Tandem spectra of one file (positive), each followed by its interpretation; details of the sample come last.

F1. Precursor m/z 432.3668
57.036:6 75.046:10 95.086:6[C7H11+] 116.976:4 119.085:6[C9H11+] 131.071:31[C6H11O3+] 133.088:4 156.135:5 195.037:16 196.041:8 237.084:13 238.088:15 341.306:100[C21H41O3+] 397.329:15 415.209:11 415.246:8 415.344:88[C24H47O5+] 432.364:27[C24H50NO5+ (precursor)]
What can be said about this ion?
Best ion formula, uncertain: C24H50NO5+. Observed at 4.2 min.

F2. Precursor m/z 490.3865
55.056:3 83.088:12 100.113:86[C6H14N+] 100.136:8 149.024:5[C8H5O3+] 195.037:9 341.295:3 410.359:3 490.391:100[C30H52NO4+ (precursor)]
Which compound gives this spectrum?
Likely formula C30H51NO4 ([M+H]+, ion C30H52NO4+). Observed at 4.2 min.

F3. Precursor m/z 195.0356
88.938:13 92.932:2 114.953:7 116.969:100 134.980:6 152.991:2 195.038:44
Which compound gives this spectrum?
Likely inorganic or metal-containing ion. Observed at 4.3 min.

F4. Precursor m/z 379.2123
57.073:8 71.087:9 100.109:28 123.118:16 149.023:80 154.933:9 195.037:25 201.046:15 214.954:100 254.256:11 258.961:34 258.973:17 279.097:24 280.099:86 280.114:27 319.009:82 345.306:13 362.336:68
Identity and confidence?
By mass alone: 123.118 C9H15+. Formula: undetermined. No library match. Observed at 4.3 min.

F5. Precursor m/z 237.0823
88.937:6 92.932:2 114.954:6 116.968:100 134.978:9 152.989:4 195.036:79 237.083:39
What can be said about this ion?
Probably not a sample metabolite as such: calcium adduct ion, CaC8H21O3S+. Observed at 4.3 min.

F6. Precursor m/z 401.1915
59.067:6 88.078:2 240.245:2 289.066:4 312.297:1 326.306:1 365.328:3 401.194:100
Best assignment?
Likely formula C21H30O6 ([M+Na]+, ion C21H30NaO6+). Observed at 4.5 min.

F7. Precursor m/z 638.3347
215.143:4 223.052:8[C11H12O3P+] 271.206:9[C19H27O+] 279.115:10 335.177:14 397.060:4 433.153:2 453.122:16[C21H27O7P2+] 509.182:37[C25H35O7P2+] 565.245:40[C29H43O7P2+] 619.317:3 621.305:100 622.939:2 638.331:13[C33H54NO7P2+ (precursor)]
What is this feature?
Best ion formula, uncertain: C33H54NO7P2+. Observed at 4.7 min.
Structure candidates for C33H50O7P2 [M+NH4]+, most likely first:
  CC(C)(C)c1ccc(OP2OCC3(CO2)COP(=O)(Oc2ccc(C(C)(C)C)cc2C(C)(C)C)OC3)c(C(C)(C)C)c1: 0.39
  not listed: 0.61

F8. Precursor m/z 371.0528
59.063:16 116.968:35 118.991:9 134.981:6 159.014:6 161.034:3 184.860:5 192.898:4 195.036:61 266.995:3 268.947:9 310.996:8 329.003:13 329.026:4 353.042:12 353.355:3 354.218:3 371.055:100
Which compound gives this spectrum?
Likely metal adduct ion. Observed at 5.0 min.

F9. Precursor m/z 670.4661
95.085:3 119.084:16 133.067:3 135.080:3 221.225:2 239.237:15[C16H31O+] 385.293:52[C22H41O5+] 397.263:2 501.357:33[C31H49O5+] 519.344:7 519.371:44 635.512:4 653.387:3 653.436:100 653.486:3 670.464:47[C40H64NO7+ (precursor)]
Which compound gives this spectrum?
Best ion formula, uncertain: C40H64NO7+. Observed at 5.2 min.

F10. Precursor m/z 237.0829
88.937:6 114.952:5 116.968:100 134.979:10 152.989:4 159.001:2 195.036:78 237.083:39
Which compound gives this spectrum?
Probably not a sample metabolite as such: calcium adduct ion, CaC8H21O3S+. Observed at 5.2 min.

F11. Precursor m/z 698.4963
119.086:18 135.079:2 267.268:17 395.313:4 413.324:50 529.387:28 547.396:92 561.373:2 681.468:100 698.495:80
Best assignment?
By mass alone: 119.086 C9H11+. Formula candidates: C37H68N3O9+, score 0.13. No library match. Observed at 5.9 min.

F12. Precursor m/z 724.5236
288.271:1 335.258:3[C21H35O3+] 337.273:29[C21H37O3+] 339.288:38[C21H39O3+] 386.245:19[C20H37NO4P+] 388.260:15[C20H39NO4P+] 390.274:2 460.280:3[C23H43NO6P+] 462.298:3[C23H45NO6P+] 583.506:27[C39H67O3+] 706.515:2[C41H73NO6P+] 722.200:1 724.524:100[C41H75NO7P+ (precursor)]
Annotation?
A weak lead: PE O-36:5, C41H74NO7P, [M+H]+. Observed at 6.5 min.

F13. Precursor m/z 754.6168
250.252:3 262.252:31[C18H32N+] 280.263:4 544.543:3 556.542:16 558.557:3 574.553:48[C38H72NO2+] 592.561:7 736.604:100[C44H82NO7+] 754.614:33[C44H84NO8+ (precursor)]
Best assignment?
A weak lead: HexCer 38:2;O2, C44H83NO8, [M+H]+. Observed at 7.0 min.

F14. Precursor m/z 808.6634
252.268:2 262.253:10[C18H32N+] 264.268:20[C18H34N+] 282.279:3 598.590:4 610.589:22 612.605:4 628.599:63 646.611:10[C42H80NO3+] 790.650:100 808.660:27[C48H90NO8+ (precursor)]
Identity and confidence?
The ion is C48H90NO8+. Class: Sphingolipids. Observed at 7.5 min.

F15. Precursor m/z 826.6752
184.073:3 252.268:5[C17H34N+] 264.268:21[C18H34N+] 282.279:4 382.367:2 616.600:16[C41H78NO2+] 628.598:60 630.615:11[C42H80NO2+] 646.608:78[C46H78O+•] 664.621:10[C42H82NO4+] 806.064:2 808.658:100 826.670:30[C48H92NO9+ (precursor)]
Identity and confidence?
The ion is C48H92NO9+. Observed at 7.8 min.

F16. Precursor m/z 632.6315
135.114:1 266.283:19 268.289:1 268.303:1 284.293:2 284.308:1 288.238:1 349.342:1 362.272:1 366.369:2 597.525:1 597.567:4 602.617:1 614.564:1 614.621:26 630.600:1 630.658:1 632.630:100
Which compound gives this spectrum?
Mass differences fit H2O to 614.621. Formula candidates: C42H82NO2+, score 0.93. If C42H82NO2+: main product ions: 614.621 C42H80NO+, 266.283 C18H36N+. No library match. Observed at 8.7 min.

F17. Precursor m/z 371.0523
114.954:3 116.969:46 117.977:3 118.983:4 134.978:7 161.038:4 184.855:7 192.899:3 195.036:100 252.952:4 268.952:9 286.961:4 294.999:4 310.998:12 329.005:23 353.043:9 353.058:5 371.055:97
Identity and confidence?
Likely metal adduct ion. Observed at 10.1 min.

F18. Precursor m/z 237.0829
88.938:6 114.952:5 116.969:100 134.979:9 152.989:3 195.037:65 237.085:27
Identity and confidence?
Probably not a sample metabolite as such: calcium adduct ion, CaC8H21O3S+. Observed at 11.3 min.

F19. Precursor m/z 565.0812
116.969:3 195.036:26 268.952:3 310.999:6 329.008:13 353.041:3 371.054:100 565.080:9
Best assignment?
Formula candidates: C16H27N2O16P2+, score 0.27. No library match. Observed at 11.3 min.

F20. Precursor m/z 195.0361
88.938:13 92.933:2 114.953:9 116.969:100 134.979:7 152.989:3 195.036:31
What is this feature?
Likely inorganic or metal-containing ion. Observed at 11.3 min.

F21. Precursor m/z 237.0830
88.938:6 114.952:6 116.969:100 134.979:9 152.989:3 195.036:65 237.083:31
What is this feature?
Probably not a sample metabolite as such: calcium adduct ion, CaC8H21O3S+. Observed at 11.5 min.

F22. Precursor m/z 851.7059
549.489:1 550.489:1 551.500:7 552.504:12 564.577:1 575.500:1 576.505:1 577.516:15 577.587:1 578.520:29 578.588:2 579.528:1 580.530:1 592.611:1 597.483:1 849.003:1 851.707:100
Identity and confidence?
The ion is C53H96NaO6+. This ion alone may not settle the call. Observed at 11.7 min.

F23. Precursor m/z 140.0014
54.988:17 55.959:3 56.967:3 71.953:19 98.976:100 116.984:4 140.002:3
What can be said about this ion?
Likely inorganic or metal-containing ion. Observed at 18.1 min.

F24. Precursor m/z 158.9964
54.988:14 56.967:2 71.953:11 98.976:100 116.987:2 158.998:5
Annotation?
Likely inorganic or metal-containing ion. Observed at 18.3 min.

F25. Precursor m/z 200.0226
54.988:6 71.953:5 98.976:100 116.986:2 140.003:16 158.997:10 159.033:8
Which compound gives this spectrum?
Probably not a sample metabolite as such: calcium adduct ion, CaC6H10NO4+. Observed at 18.3 min.

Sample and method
Species: Mus musculus
Method: QTOF positive mode
Time: 36 weeks of age
Treatment: control diet
Material: sciatic nerve
Genotype: db/+ heterozygote
Strain: BKS (C57BLKS/J)
Study: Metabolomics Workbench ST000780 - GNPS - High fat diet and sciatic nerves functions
